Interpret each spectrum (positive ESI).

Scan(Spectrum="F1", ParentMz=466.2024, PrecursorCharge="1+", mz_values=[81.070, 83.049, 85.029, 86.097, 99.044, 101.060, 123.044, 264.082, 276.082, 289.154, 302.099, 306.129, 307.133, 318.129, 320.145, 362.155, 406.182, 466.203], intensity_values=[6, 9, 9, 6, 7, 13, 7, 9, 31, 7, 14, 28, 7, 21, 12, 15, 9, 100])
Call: Likely formula C27H28FNO5 ([M+H]+, ion C27H29FNO5+). RT = 249 s.
Assigned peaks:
81.070 C6H9+
83.049 C5H7O+
85.029 C4H5O2+
86.097 C5H12N+
99.044 C5H7O2+
101.060 C5H9O2+
123.044 C7H7O2+
264.082 C17H11FNO+
276.082 C18H11FNO+
302.099 C20H13FNO+
306.129 C20H17FNO+
320.145 C21H19FNO+
406.182 C25H25FNO3+
466.203 C27H29FNO5+ (precursor)
Possible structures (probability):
CC(C)c1c(C(=O)O)c(-c2ccccc2)c(-c2ccc(F)cc2)n1CCC1CC(O)CC(=O)O1 as [M+H]+: 0.08
CC(C)n1c(CCC2CC(O)CC(=O)O2)c(-c2ccc(F)cc2)c(-c2ccccc2)c1C(=O)O as [M+H]+: 0.07
CC(C)c1c2c(c(-c3ccc(F)cc3)n1CCC(O)CC(O)CC(=O)O)-c1ccccc1C2=O as [M+H]+ (in silico): 0.07
CC(C)c1c(C(=O)O)c(-c2ccccc2)c(-c2ccc(F)cc2)n1CCC(O)CC(O)CC(=O)O as [M+H-H2O]+: 0.04
other: 0.74

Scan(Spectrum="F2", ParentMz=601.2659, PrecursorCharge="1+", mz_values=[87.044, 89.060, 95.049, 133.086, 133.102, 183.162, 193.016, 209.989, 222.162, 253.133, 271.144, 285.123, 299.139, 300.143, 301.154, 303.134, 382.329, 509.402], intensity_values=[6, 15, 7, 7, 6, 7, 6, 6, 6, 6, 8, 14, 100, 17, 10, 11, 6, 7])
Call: Likely formula C33H36N4O7 ([M+H]+, ion C33H37N4O7+). Likely class: Tetrapyrroles and derivatives. RT = 254 s.
Assigned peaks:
87.044 C4H7O2+
95.049 C6H7O+
133.102 C10H13+
253.133 C16H17N2O+
271.144 C16H19N2O2+
285.123 C16H17N2O3+
299.139 C17H19N2O3+
301.154 C17H21N2O3+
303.134 C16H19N2O4+

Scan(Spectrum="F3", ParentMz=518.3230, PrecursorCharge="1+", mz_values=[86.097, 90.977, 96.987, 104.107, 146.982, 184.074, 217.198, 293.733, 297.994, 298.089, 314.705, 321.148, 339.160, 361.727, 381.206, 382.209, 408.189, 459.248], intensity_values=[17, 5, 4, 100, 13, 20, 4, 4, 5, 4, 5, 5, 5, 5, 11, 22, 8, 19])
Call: Probably LPC 16:0, C24H50NO7P, as [M+Na]+. RT = 320 s.
Assigned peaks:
86.097 C5H12N+
104.107 C5H14NO+
146.982 C2H5NaO4P+
381.206 C17H34O7P+
459.248 C21H41NaO7P+

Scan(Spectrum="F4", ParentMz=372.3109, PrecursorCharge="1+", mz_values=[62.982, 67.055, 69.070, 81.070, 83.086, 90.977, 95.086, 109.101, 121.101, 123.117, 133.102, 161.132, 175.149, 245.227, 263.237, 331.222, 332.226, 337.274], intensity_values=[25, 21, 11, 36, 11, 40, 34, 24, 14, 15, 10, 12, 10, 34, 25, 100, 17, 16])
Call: Ion formula C21H42NO4+; adduct and structure open. RT = 380 s.
Assigned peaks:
67.055 C5H7+
69.070 C5H9+
81.070 C6H9+
83.086 C6H11+
95.086 C7H11+
109.101 C8H13+
121.101 C9H13+
123.117 C9H15+
133.102 C10H13+
161.132 C12H17+
175.149 C13H19+
245.227 C18H29+
263.237 C18H31O+
337.274 C21H37O3+

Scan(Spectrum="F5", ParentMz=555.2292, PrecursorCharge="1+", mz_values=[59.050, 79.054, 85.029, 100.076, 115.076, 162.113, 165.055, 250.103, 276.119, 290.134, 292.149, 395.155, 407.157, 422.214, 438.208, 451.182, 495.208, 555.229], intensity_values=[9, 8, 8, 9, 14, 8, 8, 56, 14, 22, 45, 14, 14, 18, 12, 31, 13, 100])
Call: Ion formula probably C33H32FN2O5+. RT = 263 s.
Assigned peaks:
59.050 C3H7O+
79.054 C6H7+
85.029 C4H5O2+
100.076 C5H10NO+
115.076 C6H11O2+
162.113 C7H16NO3+
250.103 C17H13FN+
276.119 C19H15FN+
290.134 C20H17FN+
292.149 C20H19FN+
395.155 C26H20FN2O+
407.157 C27H20FN2O+
495.208 C31H28FN2O3+
555.229 C33H32FN2O5+ (precursor)

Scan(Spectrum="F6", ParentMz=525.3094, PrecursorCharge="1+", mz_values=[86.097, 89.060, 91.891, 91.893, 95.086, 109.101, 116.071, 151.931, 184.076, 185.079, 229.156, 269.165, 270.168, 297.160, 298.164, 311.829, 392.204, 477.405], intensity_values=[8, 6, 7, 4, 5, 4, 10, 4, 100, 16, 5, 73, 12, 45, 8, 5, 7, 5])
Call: Small ions: 116.071 C5H10NO2+, 95.086 C7H11+, 89.060 C4H9O2+, 86.097 C5H12N+. RT = 294 s

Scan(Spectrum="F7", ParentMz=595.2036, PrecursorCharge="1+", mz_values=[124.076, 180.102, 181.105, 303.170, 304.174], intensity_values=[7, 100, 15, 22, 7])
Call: Small ions: 124.076 C7H10NO+. Candidate ion formulas, none certain: C29H31N4O10+, score 0.08. RT = 266 s

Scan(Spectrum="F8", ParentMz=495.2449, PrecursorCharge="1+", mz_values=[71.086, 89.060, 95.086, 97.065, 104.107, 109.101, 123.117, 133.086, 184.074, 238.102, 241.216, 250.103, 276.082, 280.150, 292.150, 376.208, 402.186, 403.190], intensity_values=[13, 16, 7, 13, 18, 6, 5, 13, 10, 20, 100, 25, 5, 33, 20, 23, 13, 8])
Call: Likely formula C32H31FN2O2 ([M+H]+, ion C32H32FN2O2+). Likely class: Pyrroles. RT = 345 s.
Assigned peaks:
71.086 C5H11+
95.086 C7H11+
97.065 C6H9O+
104.107 C5H14NO+
109.101 C8H13+
123.117 C9H15+
238.102 C16H13FN+
250.103 C17H13FN+
276.082 C18H11FNO+
280.150 C19H19FN+
292.150 C20H19FN+
Possible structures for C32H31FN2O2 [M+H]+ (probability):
C#CCC(O)CCn1c(-c2ccc(F)cc2)c(-c2ccccc2)c(C(=O)Nc2ccccc2)c1C(C)C: 0.21
CC=CC(=O)CCn1c(-c2ccc(F)cc2)c(-c2ccccc2)c(C(=O)Nc2ccccc2)c1C(C)C: 0.09
C=CCC(=O)CCn1c(-c2ccc(F)cc2)c(-c2ccccc2)c(C(=O)Nc2ccccc2)c1C(C)C: 0.07
other: 0.63

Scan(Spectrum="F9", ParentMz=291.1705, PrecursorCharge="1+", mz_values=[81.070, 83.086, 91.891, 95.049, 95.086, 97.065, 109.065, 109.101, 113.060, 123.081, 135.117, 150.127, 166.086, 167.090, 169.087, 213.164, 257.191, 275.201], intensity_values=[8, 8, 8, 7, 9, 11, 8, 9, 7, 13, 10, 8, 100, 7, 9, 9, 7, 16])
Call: Likely formula C16H22N2O3 ([M+H]+, ion C16H23N2O3+). RT = 258 s.
Assigned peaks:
81.070 C6H9+
83.086 C6H11+
95.049 C6H7O+
95.086 C7H11+
97.065 C6H9O+
109.065 C7H9O+
109.101 C8H13+
113.060 C6H9O2+
123.081 C8H11O+
135.117 C10H15+
150.127 C10H16N+
166.086 C9H12NO2+
169.087 C9H13O3+

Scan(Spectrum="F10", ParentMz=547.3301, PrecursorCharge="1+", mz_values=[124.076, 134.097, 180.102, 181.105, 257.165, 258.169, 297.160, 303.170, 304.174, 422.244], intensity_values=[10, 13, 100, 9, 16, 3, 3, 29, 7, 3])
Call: Ion formula probably C32H43N4O4+. RT = 257 s.
Assigned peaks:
124.076 C7H10NO+
134.097 C9H12N+
180.102 C10H14NO2+
257.165 C16H21N2O+
303.170 C17H23N2O3+

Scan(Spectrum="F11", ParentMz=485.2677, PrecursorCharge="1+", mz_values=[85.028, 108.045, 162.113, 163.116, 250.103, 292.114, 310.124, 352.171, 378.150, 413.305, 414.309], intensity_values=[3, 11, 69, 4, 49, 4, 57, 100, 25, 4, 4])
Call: Small ions: 162.113 C7H16NO3+, 108.045 C6H6NO+. RT = 269 s

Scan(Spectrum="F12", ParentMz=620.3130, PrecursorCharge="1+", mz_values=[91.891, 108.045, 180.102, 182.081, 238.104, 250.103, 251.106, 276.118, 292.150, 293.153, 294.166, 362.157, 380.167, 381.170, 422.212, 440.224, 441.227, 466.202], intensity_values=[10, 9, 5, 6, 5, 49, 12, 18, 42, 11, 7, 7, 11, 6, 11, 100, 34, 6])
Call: Tentatively CCOc1ccc(NC(=O)c2c(-c3ccccc3)c(-c3ccc(F)cc3)n(CCC(O)CC(O)CC(=O)O)c2C(C)C)cc1 or a related isomer (C35H39FN2O6, [M+NH4]+). Likely class: Pyrroles. RT = 251 s.
Assigned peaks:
108.045 C6H6NO+
182.081 C9H12NO3+
362.157 C23H21FNO2+
466.202 C27H29FNO5+
Possible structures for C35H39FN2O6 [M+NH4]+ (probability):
CC(C)c1c(C(=O)Nc2ccc(CCO)cc2)c(-c2ccccc2)c(-c2ccc(F)cc2)n1CCC(O)CC(O)CC(=O)O: 0.29
CCOc1ccc(NC(=O)c2c(-c3ccccc3)c(-c3ccc(F)cc3)n(CCC(O)CC(O)CC(=O)O)c2C(C)C)cc1: 0.22
CC(C)c1c(C(=O)Nc2ccc(C(C)O)cc2)c(-c2ccccc2)c(-c2ccc(F)cc2)n1CCC(O)CC(O)CC(=O)O: 0.10
other: 0.39

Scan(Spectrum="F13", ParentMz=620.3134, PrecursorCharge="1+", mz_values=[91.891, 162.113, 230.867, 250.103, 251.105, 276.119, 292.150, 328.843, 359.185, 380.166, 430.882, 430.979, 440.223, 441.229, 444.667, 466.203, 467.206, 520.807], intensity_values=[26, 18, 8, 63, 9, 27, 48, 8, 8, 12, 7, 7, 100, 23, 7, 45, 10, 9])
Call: Tentatively CCOc1ccc(NC(=O)c2c(-c3ccccc3)c(-c3ccc(F)cc3)n(CCC(O)CC(O)CC(=O)O)c2C(C)C)cc1 or a related isomer (C35H39FN2O6, [M+NH4]+). Likely class: Pyrroles. RT = 285 s.
Assigned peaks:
162.113 C7H16NO3+
359.185 C21H27O5+
466.203 C27H29FNO5+
Possible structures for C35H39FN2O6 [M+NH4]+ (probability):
CC(C)c1c(C(=O)Nc2ccc(CCO)cc2)c(-c2ccccc2)c(-c2ccc(F)cc2)n1CCC(O)CC(O)CC(=O)O: 0.29
CCOc1ccc(NC(=O)c2c(-c3ccccc3)c(-c3ccc(F)cc3)n(CCC(O)CC(O)CC(=O)O)c2C(C)C)cc1: 0.22
CC(C)c1c(C(=O)Nc2ccc(C(C)O)cc2)c(-c2ccccc2)c(-c2ccc(F)cc2)n1CCC(O)CC(O)CC(=O)O: 0.10
other: 0.39

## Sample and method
Source: Homo sapiens
Mass spectrometer: Q Exactive
Study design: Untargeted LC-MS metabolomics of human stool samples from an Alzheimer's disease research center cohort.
Material: stool
Dataset: U19 Stanford ADRC Samples
